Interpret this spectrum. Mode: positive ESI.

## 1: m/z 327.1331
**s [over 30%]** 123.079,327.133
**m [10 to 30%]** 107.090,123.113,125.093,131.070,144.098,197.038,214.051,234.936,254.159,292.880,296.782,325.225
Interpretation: Low-mass fragments fit 131.070 C6H11O3+. Formula: undetermined. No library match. RT = 277 s

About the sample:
Species: Mus musculus
Acquired on: maXis
Health: autism spectrum disorder model
Study: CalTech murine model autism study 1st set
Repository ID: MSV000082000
